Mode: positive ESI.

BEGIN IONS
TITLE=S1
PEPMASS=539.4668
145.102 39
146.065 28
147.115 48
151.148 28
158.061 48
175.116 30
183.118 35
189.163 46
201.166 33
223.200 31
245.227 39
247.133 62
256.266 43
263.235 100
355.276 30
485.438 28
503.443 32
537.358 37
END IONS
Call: Peaks explained: 245.227 C18H29+, 189.163 C14H21+, 151.148 C11H19+. Tentative composition C33H63O5+. RT = 6.0 min

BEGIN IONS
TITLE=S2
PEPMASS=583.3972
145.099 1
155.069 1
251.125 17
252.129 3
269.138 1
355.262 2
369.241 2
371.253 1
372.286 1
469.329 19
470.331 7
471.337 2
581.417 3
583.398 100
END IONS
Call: Fragments: 469.329 C30H45O4+, 369.241 C24H33O3+, 355.262 C24H35O2+, 251.125 C12H20NaO4+. Tentative composition C34H56NaO6+. Estimated probability 0.71. RT = 6.0 min

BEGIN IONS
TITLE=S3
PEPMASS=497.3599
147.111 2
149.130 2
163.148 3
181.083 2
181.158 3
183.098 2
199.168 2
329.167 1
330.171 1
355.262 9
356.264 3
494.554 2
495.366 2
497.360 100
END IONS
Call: Main product ions: 355.262 C24H35O2+, 163.148 C12H19+. Tentative composition C30H50NaO4+. Estimated probability 0.55. RT = 6.0 min

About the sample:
Instrument: maXis
This injection: material: synthetic acyl ester mixture with fatty acid C22:4; method: LC-MS/MS, maXis Q-ToF, positive mode; run type: standard
Data set: Synthetic mixtures of acyl esters
